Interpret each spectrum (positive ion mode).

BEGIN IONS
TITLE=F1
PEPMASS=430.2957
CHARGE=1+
85.0648 383 C5H9O+
113.0597 366 C6H9O2+
119.0855 150 C9H11+
161.1324 165 C12H17+
170.1174 289 C9H16NO2+
182.1175 251 C10H16NO2+
214.1073 999 C10H16NO4+
253.1950 183 C19H25+
269.1899 582 C19H25O+
270.1935 168
271.2057 253 C19H27O+
353.2472 120 C24H33O2+ (loss of C2H7NO2)
393.2785 141
394.2755 211 C26H36NO2+ (loss of 2 H2O)
411.2890 451
412.2859 930 C26H38NO3+ (loss of H2O)
413.2990 246
430.3000 258 precursor
END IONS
Tentative composition C26H40NO4+. It comes off at 366 s.

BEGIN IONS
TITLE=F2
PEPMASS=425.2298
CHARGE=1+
67.0544 48 C5H7+
69.0700 58 C5H9+
81.0699 88 C6H9+
83.0855 39 C6H11+
95.0855 84 C7H11+
107.0856 45 C8H11+
109.1012 52 C8H13+
121.1012 43 C9H13+
123.1168 46 C9H15+
137.1326 70 C10H17+
193.0472 193 C8H10NaO4+
265.1587 288 C19H21O+
266.1636 46
283.1696 64 C19H23O2+
383.2188 194 C22H32NaO4+ (loss of C2H2O)
384.2219 109
407.2517 52
425.2289 999 precursor
END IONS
Tentative composition C24H34NaO5+. It comes off at 366 s.

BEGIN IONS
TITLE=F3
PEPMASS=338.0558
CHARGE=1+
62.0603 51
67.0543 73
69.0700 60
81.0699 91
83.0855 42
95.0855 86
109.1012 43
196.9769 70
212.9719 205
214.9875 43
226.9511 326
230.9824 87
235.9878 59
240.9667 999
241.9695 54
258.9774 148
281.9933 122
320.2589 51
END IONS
Likely inorganic or metal-containing ion. It comes off at 366 s.

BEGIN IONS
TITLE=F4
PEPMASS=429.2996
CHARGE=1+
85.0648 496 C5H9O+
113.0597 485 C6H9O2+
119.0856 143 C9H11+
170.1176 168
182.1176 146
214.1074 601
251.1793 176 C19H23+
267.1745 191 C19H23O+
269.1900 999 C19H25O+
270.1932 140
299.2366 148 C21H31O+
353.2474 212 C24H33O2+ (loss of C3H8O2)
369.2035 217
393.2788 290 C27H37O2+ (loss of 2 H2O)
394.2764 165
411.2889 912 C27H39O3+ (loss of H2O)
412.2862 698
429.2990 791 precursor
END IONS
Ion C27H41O4+, likely [M+H]+ of C27H40O4; structure open. It comes off at 366 s.

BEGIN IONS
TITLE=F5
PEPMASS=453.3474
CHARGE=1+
69.0699 12 C5H9+
81.0700 10 C6H9+
93.0699 7 C7H9+
95.0856 12 C7H11+
107.0854 8 C8H11+
109.1011 9 C8H13+
121.1012 9 C9H13+
123.1169 7 C9H15+
154.0499 16
187.0761 7 C12H11O2+
187.1232 38 C12H15N2+
212.1307 21 C14H16N2+•
227.1548 17 C15H19N2+
282.2791 130 C18H36NO+
355.2380 53 C22H31N2O2+ (loss of C7H14)
356.2421 10
408.1435 10
453.3472 999 precursor
END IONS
Tentative composition C29H45N2O2+. It comes off at 367 s.

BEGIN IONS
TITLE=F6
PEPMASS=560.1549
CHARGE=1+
191.0703 534 C11H11O3+
217.0858 44 C13H13O3+
219.0652 154 C12H11O4+
243.0653 99 C14H11O4+
261.0757 93 C14H13O5+
271.0841 75
282.0760 136 C16H12NO4+
324.0865 73 C18H14NO5+
481.1144 67 C25H21O10+ (loss of C5H5N)
482.1214 42
496.1390 188 C29H22NO7+ (loss of CH2O2 + H2O)
506.1227 47 C30H20NO7+ (loss of 3 H2O)
509.1100 102 C29H19NO8+•
524.1339 381 C30H22NO8+ (loss of 2 H2O)
525.1378 70
542.1447 932 C30H24NO9+ (loss of H2O)
543.1484 159
560.1545 999 precursor
END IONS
Tentatively COc1cc(O)c2c(c1)C1=CC3=Nc4cc(C)c(-c5cc(OC)cc(O)c5C(=O)O)cc4OC3(O)CC1(C)OC2=O or a related isomer (C30H25NO10, [M+H]+). It comes off at 367 s.
Candidates for C30H25NO10 [M+H]+, with the chance of each: COc1cc(O)c2c(c1)C1=CC3=Nc4cc(C)c(-c5cc(OC)cc(O)c5C(=O)O)cc4OC3(O)CC1(C)OC2=O (0.41) | not listed (0.59)

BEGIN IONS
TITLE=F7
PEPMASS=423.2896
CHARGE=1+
81.0699 204 C6H9+
83.0856 106 C6H11+
93.0700 133 C7H9+
95.0856 216 C7H11+
107.0856 241 C8H11+
121.1012 224 C9H13+
123.1169 155 C9H15+
135.1170 119 C10H15+
137.1326 999 C10H17+
163.1481 142 C12H19+
173.0962 359 C12H13O+
179.1430 113 C12H19O+
181.1589 272 C12H21O+
193.0472 227
243.1379 223 C16H19O2+
333.1850 135
383.2191 342
423.2929 311 precursor
END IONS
Tentative composition C28H39O3+. It comes off at 368 s.

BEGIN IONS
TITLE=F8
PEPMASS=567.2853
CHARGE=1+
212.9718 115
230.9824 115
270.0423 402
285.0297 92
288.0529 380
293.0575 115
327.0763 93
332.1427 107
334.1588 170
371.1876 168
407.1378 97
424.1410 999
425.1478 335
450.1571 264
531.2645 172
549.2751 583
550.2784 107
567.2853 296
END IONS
Losses from the precursor: H2O to 549.2751, 2 H2O to 531.2645. Formula candidates: C27H43N4O7S+ (score 0.18, explains 96%). It comes off at 369 s.

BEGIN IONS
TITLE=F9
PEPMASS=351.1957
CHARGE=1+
67.0544 165 C5H7+
71.0856 295 C5H11+
81.0699 264 C6H9+
93.0699 240 C7H9+
95.0855 299 C7H11+
99.0805 246 C6H11O+
107.0856 192 C8H11+
109.1012 151 C8H13+
121.1012 184 C9H13+
135.1169 225 C10H15+
137.0962 151 C9H13O+
154.0862 214
179.1431 667 C12H19O+
184.0969 511
198.1125 999
277.2162 271
303.2293 803
351.1949 436 precursor
END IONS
Tentative composition C23H27O3+. This scan alone may not settle the call. It comes off at 369 s.

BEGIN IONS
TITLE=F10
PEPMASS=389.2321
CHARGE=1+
81.0699 325 C6H9+
95.0492 338 C6H7O+
105.0700 264 C8H9+
107.0856 306 C8H11+
109.1013 999 C8H13+
119.0855 304 C9H11+
123.0440 418 C7H7O2+
133.1012 324 C10H13+
141.0546 507 C7H9O3+
147.1169 441 C11H15+
187.1481 260 C14H19+
189.1639 554 C14H21+
221.1171 515 C13H17O3+
273.1486 317 C17H21O3+
311.2003 433 C21H27O2+ (loss of C2H6O3)
329.2110 971 C21H29O3+ (loss of C2H4O2)
372.1240 300
389.2290 325 precursor
END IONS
Ion C23H33O5+, likely [M+H]+ of C23H32O5; structure open. Likely class: Prenol lipids. It comes off at 370 s.
Candidates for C23H32O5 [M+H]+, with the chance of each: Tricycloalternarene b, CC(=O)OCC(C)=CCCC(C)C1=CCC2(C)OC3=C(CC12)C(=O)C(O)CC3 (0.11) | CC(=O)OC(C)(C)C=CCC(C)C1=CCC2(C)OC3=C(CC12)C(=O)C(O)CC3 (in silico) (0.04) | CC(=O)OCC(C)=CCCC(C)C1=CCC2(C)OC3=C(CC12)C(=O)CCC3O (in silico) (0.04) | not listed (0.81)

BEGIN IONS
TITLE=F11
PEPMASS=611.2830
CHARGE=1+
138.0526 21 C5H9NNaO2+
237.1208 27 C10H18N2NaO3+
273.0755 9
295.1052 40 C15H16N2NaO3+
318.1093 12
334.1736 63 C15H25N3NaO4+
348.1682 21 C19H23N3NaO2+
381.0867 11
394.1733 78 C20H25N3NaO4+
415.1625 38
468.2251 39 C27H31N3NaO3+
486.2360 10 C27H33N3NaO4+
491.2262 134 C25H32N4NaO5+
492.2291 20
514.2311 39 C28H33N3NaO5+ (loss of C5H7NO)
583.2888 65 C32H40N4NaO5+ (loss of CO)
584.2916 12
611.2826 999 precursor
END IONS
Tentative composition C33H40N4NaO6+. It comes off at 370 s.
Candidates for C33H40N4O6 [M+Na]+, with the chance of each: CC(C)C1NC(=O)C2CCCN2C(=O)C(Cc2ccccc2)NC(=O)C(Cc2ccccc2)OC(=O)C2CCCN2C1=O (in silico) (0.13) | not listed (0.87)

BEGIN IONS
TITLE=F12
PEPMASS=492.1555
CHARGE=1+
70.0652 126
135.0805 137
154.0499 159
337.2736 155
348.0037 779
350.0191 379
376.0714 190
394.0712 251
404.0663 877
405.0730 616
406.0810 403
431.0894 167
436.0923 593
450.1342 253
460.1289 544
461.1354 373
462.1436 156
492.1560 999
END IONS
Losses from the precursor: CH4O to 460.1289, C4H8 to 436.0923. Fragments with one fitting formula: 154.0499 C7H8NO3+, 135.0805 C9H11O+, 70.0652 C4H8N+. It comes off at 370 s.

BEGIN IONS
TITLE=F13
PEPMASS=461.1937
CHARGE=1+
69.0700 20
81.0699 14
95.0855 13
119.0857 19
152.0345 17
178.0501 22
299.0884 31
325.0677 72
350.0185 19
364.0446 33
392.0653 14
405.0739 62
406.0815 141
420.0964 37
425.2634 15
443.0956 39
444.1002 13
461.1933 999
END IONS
Tentative composition C26H30NaO6+. This scan alone may not settle the call. It comes off at 371 s.

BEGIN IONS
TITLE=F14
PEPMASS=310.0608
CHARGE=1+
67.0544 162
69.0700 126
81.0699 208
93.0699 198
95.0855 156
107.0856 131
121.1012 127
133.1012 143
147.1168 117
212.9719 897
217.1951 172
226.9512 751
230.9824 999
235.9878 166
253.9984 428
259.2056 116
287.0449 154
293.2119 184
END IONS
Likely inorganic or metal-containing ion. This scan alone may not settle the call. It comes off at 371 s.

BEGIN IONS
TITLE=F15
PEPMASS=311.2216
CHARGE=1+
71.0873 43
81.0717 41
86.0619 53
95.0874 52
97.1031 41
99.0824 43
107.0875 34
125.0981 37
275.2007 59 C18H27O2+ (loss of 2 H2O)
293.2112 999 C18H29O3+ (loss of H2O)
294.2146 106
294.2789 119
END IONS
Ion C18H31O4+, likely [M+H]+ of C18H30O4; structure open. It comes off at 372 s.

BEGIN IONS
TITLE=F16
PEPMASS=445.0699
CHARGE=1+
198.1125 54
247.0602 116 C13H11O5+
269.1903 44
282.0757 57 C16H12NO4+
298.0525 96 C16H12NO3S+
314.0481 50 C16H12NO4S+
326.0471 90 C17H12NO4S+
334.0087 69
342.0426 126 C17H12NO5S+
370.0378 205 C18H12NO6S+ (loss of C2H5NO2)
381.0534 152 C19H13N2O5S+ (loss of CH2O2 + H2O)
390.0716 314
399.0637 52 C19H15N2O6S+ (loss of CH2O2)
409.2731 220
427.0591 584 C20H15N2O7S+ (loss of H2O)
427.2825 97
428.0623 98
445.0695 999 precursor
END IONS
Tentative composition C20H17N2O8S+. It comes off at 372 s.

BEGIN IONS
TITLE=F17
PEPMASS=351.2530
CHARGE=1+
67.0544 269 C5H7+
71.0856 682 C5H11+
72.0808 335
81.0699 444 C6H9+
93.0699 366 C7H9+
95.0855 453 C7H11+
99.0805 585 C6H11O+
107.0855 264 C8H11+
121.1012 250 C9H13+
135.1169 299 C10H15+
137.0961 285 C9H13O+
151.1118 350 C10H15O+
179.1431 662 C12H19O+
184.0969 543
198.1126 999
277.2162 553 C18H29O2+ (loss of C3H6O2)
334.3105 438
351.2546 676 precursor
END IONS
Composition C21H35O4+; not identified further. It comes off at 373 s.

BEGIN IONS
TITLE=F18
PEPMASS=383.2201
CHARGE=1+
56.0498 64
60.0447 47
81.0699 47 C6H9+
95.0855 58 C7H11+
116.1070 49
123.1169 57 C9H15+
135.0805 167 C9H11O+
150.0550 62
163.0366 161 C7H8NaO3+
168.1019 47
173.0962 77 C12H13O+
191.1067 521 C12H15O2+
192.1103 109
229.1567 45 C14H22NaO+
243.1719 586 C15H24NaO+
244.1753 51
342.2997 66
383.2193 999 precursor
END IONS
Ion C22H32NaO4+, likely [M+Na]+ of C22H32O4; structure open. This scan alone may not settle the call. It comes off at 374 s.

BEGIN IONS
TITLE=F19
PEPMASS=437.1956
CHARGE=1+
69.0700 999 C5H9+
70.0733 32
79.0543 46 C6H7+
93.0699 64 C7H9+
95.0492 61 C6H7O+
107.0491 418 C7H7O+
107.0855 38
121.0648 188 C8H9O+
121.1011 45 C9H13+
145.1012 40
163.1117 189 C11H15O+
275.0912 89 C15H15O5+
365.1744 56 C23H25O4+ (loss of C3H4O2)
395.1848 39
437.1956 500 precursor
END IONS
Tentative composition C26H29O6+. It comes off at 377 s.

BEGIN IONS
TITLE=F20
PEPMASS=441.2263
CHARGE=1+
67.0543 39 C5H7+
69.0700 78 C5H9+
81.0699 91 C6H9+
95.0855 36 C7H11+
107.0855 31 C8H11+
123.1167 48 C9H15+
145.0648 51 C10H9O+
149.1324 46 C11H17+
174.0675 157 C11H10O2+•
187.0752 51 C12H11O2+
245.1171 42 C15H17O3+
259.0963 58 C15H15O4+
277.1069 83 C15H17O5+
325.2159 42 C22H29O2+
369.2420 232 C24H33O3+ (loss of C2O3)
370.2454 41
423.2888 31
441.2262 999 precursor
END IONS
Ion C26H33O6+, likely [M+H]+ of C26H32O6; structure open. It comes off at 377 s.

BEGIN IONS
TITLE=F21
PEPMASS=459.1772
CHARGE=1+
296.0653 999 C15H13NaO5+•
297.0697 124
459.1778 163 precursor
END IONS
Ion C26H28NaO6+, likely [M+Na]+ of C26H28O6; structure open. It comes off at 378 s.

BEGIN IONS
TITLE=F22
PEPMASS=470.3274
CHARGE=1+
97.0648 361 C6H9O+
109.0648 120 C7H9O+
113.0597 31
173.1325 116 C13H17+
269.1900 157 C19H25O+
353.2473 152 C24H33O2+
393.2787 58 C27H37O2+ (loss of C2H7NO2)
411.2891 64 C27H39O3+ (loss of C2H5NO)
429.2995 999 C27H41O4+ (loss of C2H3N)
430.3030 167
END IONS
Tentative composition C29H44NO4+. Another ion of the same compound would help confirm this. It comes off at 379 s.

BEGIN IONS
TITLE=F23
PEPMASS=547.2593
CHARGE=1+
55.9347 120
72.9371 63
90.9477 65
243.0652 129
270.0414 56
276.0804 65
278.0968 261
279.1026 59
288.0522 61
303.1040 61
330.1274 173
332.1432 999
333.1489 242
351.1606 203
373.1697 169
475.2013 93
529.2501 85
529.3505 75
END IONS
Formula candidates: C35H35N2O4+ (score 0.67, explains 77%). The first would be C35H34N2O4 as [M+H]+. Assuming C35H35N2O4+: main product ions: 529.2501 C35H33N2O3+, 475.2013 C31H27N2O3+, 373.1697 C27H21N2+, 332.1432 C25H18N+, 330.1274 C25H16N+, 278.0968 C21H12N+, 243.0652 C14H11O4+. It comes off at 379 s.

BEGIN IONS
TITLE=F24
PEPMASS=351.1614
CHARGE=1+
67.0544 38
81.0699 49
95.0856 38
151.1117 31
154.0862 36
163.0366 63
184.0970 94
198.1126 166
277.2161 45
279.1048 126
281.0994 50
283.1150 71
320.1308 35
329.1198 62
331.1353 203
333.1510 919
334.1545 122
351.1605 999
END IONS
Losses from the precursor: H2O to 333.1510. Fragments with one fitting formula: 81.0699 C6H9+. It comes off at 380 s.

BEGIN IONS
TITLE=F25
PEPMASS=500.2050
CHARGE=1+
296.0653 999 C15H13NaO5+•
297.0699 116
459.1777 283 C26H28NaO6+ (loss of C2H3N)
460.1813 48
END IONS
Tentative composition C28H31NNaO6+. Another ion of the same compound would help confirm this. It comes off at 380 s.

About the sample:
Source: Alternaria
Acquired on: Q Exactive
Run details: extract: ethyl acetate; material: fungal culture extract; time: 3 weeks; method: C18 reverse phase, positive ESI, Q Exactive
Project: Chemical and Genetic Fungal Diversity
